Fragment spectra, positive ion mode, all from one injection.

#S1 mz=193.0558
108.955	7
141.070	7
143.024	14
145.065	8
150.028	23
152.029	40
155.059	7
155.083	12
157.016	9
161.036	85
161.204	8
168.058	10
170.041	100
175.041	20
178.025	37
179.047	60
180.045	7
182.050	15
Probably not a sample metabolite as such: calcium adduct ion, CaC6H17O2S+. Estimated probability 0.59. tR 332 s.

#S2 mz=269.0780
115.040	4	C5H7O3+
139.075	5	C8H11O2+
152.016	4
175.037	8	C8H8NaO3+ loss of C6H6O
187.040	9	C11H7O3+ loss of C3H7NaO
187.077	9
189.056	6	C11H9O3+ loss of C3H5NaO
192.043	6
211.024	4
211.078	10
214.056	6
229.084	100
230.090	8
249.054	5
251.067	40	C14H12NaO3+ loss of H2O
257.069	13
266.067	4
269.080	18	C14H14NaO4+ (precursor)
Ion formula probably C14H14NaO4+. Estimated probability 0.66. tR 327 s.

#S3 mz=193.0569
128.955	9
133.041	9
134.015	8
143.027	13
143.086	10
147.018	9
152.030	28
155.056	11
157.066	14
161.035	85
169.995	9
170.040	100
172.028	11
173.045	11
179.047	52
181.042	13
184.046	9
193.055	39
Probably not a sample metabolite as such: calcium adduct ion, CaC6H17O2S+. Estimated probability 0.60. tR 334 s.

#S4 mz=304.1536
171.078	2
201.054	2
213.052	3
227.071	6	C14H11O3+ loss of C3H11NO
228.070	2
229.051	14
230.060	2
237.109	2
244.071	2
259.096	100	C15H15O4+ loss of C2H7N
260.100	8
272.069	3
281.075	8
287.076	3
290.078	11
291.080	3
296.079	2
302.099	6
Ion formula probably C17H22NO4+. Estimated probability 0.73. tR 345 s.

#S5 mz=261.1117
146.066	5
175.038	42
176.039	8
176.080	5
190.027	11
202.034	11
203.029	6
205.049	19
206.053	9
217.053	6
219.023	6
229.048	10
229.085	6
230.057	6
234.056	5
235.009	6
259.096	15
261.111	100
Ion formula probably C15H17O4+. tR 335 s.

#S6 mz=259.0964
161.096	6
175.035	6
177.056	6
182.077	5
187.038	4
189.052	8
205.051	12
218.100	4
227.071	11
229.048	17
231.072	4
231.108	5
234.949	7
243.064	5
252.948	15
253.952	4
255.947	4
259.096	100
Ion formula C15H15O4+; adduct and structure open. tR 339 s.

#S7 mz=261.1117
145.027	14	C9H5O2+
146.035	6
163.042	6
175.037	17
178.025	3
190.019	3
193.051	7	C10H9O4+ loss of C5H8
198.065	3
203.033	10	C11H7O4+ loss of C4H10
205.050	64	C11H9O4+ loss of C4H8
206.053	6
217.049	7	C12H9O4+ loss of C3H8
229.052	6
229.082	5
230.036	3
246.088	4
259.095	3
261.113	100	C15H17O4+ (precursor)
Likely formula C15H16O4 ([M+H]+, ion C15H17O4+). Estimated probability 0.80. tR 333 s.

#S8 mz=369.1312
112.070	1
175.041	2
198.018	1
203.072	12
204.074	2
267.062	19
285.037	1	C13H10NaO6+ loss of C6H12
285.073	11
286.078	1
303.037	1
308.085	1
328.119	1
335.103	2
347.029	1
355.148	1
367.074	2
367.151	2
369.131	100	C19H22NaO6+ (precursor)
Likely formula C19H22O6 ([M+Na]+, ion C19H22NaO6+). A better scan would help confirm this. Estimated probability 0.74. tR 350 s.
Candidates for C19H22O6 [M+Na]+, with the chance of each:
  CC(C)CC(=O)OC1c2c(ccc3ccc(=O)oc23)OC(C)(C)C1O (0.11)
  CCC(C)C(=O)OC1c2c(ccc3ccc(=O)oc23)OC(C)(C)C1O (0.03)
  not listed (0.86)

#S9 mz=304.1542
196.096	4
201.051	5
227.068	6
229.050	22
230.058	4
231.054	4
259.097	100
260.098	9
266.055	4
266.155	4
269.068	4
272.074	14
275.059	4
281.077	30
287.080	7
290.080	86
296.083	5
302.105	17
Ion formula probably C17H22NO4+. Some main peaks are unassigned, so the spectrum may be mixed. tR 350 s.

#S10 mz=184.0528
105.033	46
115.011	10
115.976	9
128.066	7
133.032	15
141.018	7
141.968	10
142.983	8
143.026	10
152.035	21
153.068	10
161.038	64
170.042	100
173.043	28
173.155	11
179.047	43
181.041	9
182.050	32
Unknown. tR 337 s.

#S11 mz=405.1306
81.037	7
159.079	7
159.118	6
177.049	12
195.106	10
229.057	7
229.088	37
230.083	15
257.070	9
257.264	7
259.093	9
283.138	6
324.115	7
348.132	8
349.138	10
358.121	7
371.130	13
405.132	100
Ion formula C22H22NaO6+; adduct and structure open. This ion alone may not settle the call. tR 344 s.

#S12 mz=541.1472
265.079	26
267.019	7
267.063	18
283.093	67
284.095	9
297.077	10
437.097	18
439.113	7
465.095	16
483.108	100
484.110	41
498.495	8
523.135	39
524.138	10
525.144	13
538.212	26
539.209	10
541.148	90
Precursor loses H2O to 523.135. tR 318 s.

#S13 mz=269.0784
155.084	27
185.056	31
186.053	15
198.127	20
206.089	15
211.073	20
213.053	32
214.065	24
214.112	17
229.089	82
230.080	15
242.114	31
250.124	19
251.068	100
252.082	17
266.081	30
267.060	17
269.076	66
Ion formula probably C14H14NaO4+. A better scan would help confirm this. Some main peaks are unassigned, so the spectrum may be mixed. tR 322 s.

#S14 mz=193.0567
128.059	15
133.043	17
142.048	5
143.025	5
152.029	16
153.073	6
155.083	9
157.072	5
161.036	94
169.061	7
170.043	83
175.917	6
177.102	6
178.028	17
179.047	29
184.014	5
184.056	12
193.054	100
Probably not a sample metabolite as such: calcium adduct ion, CaC6H17O2S+. Estimated probability 0.59. tR 330 s.

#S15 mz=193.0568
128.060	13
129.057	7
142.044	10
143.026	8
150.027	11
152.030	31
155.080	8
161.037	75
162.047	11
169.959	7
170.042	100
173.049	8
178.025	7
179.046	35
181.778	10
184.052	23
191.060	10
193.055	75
Probably not a sample metabolite as such: calcium adduct ion, CaC6H17O2S+. Estimated probability 0.59. tR 333 s.

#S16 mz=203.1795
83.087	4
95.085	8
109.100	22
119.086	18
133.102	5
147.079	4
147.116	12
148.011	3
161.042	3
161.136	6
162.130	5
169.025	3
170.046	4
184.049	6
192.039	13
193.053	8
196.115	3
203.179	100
Ion formula C15H23+; adduct and structure open. tR 340 s.

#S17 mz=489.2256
171.120	1
259.097	2	C15H15O4+
261.174	1
265.082	1	C15H14NaO3+
323.153	1
351.233	1	C24H31O2+
373.178	7
374.179	2
401.247	7
402.254	4
427.232	1
428.232	1
445.176	1
445.234	12	C27H34NaO4+ loss of CO2
446.241	4
469.241	1
486.337	1
489.225	100	C28H34NaO6+ (precursor)
Likely formula C28H34O6 ([M+Na]+, ion C28H34NaO6+). Estimated probability 0.80. tR 338 s.

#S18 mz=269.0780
120.052	11
121.028	9	C7H5O2+
131.051	10
168.062	10
175.036	15	C8H8NaO3+ loss of C6H6O
187.040	20	C11H7O3+ loss of C3H7NaO
188.074	9
215.056	15
221.021	10
227.058	9
229.085	100
230.085	18
237.019	12
251.067	54	C14H12NaO3+ loss of H2O
252.081	15
257.061	9
266.075	53
267.101	12
Ion formula probably C14H14NaO4+. Estimated probability 0.51. tR 326 s.

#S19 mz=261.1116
95.088	7
136.036	8
162.030	13
174.068	7
177.050	10
178.021	7
189.051	10
205.048	100	C11H9O4+ loss of C4H8
206.051	8
228.107	9
229.050	10
230.049	17
243.101	13	C15H15O3+ loss of H2O
252.952	7
253.311	7
254.974	9
259.098	17
261.109	75	C15H17O4+ (precursor)
Likely formula C15H16O4 ([M+H]+, ion C15H17O4+). Estimated probability 0.80. tR 321 s.

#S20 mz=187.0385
115.050	2
121.027	1
131.049	23	C9H7O+ loss of C2O2
132.050	4
143.044	1
149.061	1
159.043	10	C10H7O2+ loss of CO
161.061	1
162.058	1
171.049	2
171.115	1
172.031	1
174.061	1
174.996	1
175.061	1
176.062	4
185.059	1
187.039	100	C11H7O3+ (precursor)
Likely formula C11H6O3 ([M+H]+, ion C11H7O3+). Likely class: Coumarins and derivatives. A better scan would help confirm this. Estimated probability 0.81. tR 329 s.
Candidates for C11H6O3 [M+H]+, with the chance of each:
  angelicin, O=c1ccc2ccc3occc3c2o1 (0.18)
  Pseudoisopsoralen, O=c1ccc2ccc3ccoc3c2o1 (0.09)
  Psoralen, O=c1ccc2cc3ccoc3cc2o1 (0.07)
  pyrano[3,2-b][1]benzofuran-2-one, O=c1ccc2oc3ccccc3c2o1 (0.07)
  furo[2,3-f]chromen-9-one, O=c1ccoc2ccc3ccoc3c12 (0.06)
  not listed (0.53)

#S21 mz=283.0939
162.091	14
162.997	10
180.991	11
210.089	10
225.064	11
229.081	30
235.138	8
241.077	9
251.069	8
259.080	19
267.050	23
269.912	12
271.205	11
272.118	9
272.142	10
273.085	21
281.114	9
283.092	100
Ion formula C15H16NaO4+; adduct and structure open. This ion alone may not settle the call. tR 320 s.

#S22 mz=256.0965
161.054	2
184.074	2	C12H10NO+ loss of C3H4O2
192.035	2
196.057	2
198.055	3	C12H8NO2+ loss of C3H6O
199.039	2	C12H7O3+ loss of C3H7N
203.072	2
212.059	2
213.079	18
214.083	3
217.050	2
229.050	6
236.043	2
241.072	8
242.080	3	C14H12NO3+ loss of CH2
243.116	2
252.068	4
256.097	100	C15H14NO3+ (precursor)
Ion formula probably C15H14NO3+. Estimated probability 0.81. tR 337 s.

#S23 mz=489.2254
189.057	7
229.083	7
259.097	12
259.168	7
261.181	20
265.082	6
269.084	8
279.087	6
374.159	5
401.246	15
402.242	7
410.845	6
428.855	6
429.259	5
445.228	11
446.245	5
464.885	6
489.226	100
Ion formula C28H34NaO6+; adduct and structure open. A better scan would help confirm this. tR 339 s.

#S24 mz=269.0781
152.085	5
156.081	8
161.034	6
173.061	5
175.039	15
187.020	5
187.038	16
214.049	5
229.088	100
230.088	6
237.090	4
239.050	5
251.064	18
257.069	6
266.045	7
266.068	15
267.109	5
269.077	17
Ion formula probably C14H14NaO4+. A better scan would help confirm this. tR 329 s.

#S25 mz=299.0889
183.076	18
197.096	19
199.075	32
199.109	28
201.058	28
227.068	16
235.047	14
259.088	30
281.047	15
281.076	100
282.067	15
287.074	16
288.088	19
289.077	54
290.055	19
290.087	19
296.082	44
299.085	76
Precursor loses H2O to 281.076. tR 345 s.

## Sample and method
Organism or sample type: Citrus sinensis
Mass spectrometer: maXis 4G
Preparation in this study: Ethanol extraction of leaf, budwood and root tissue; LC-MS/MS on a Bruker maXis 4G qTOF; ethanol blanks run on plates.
Extract: ethanol
Strain: Hamlin scion
Genotype: rootstock Swingle
Disease rating: 5
Material: Roots
Health: Sick
Setting: orchard grove
Title: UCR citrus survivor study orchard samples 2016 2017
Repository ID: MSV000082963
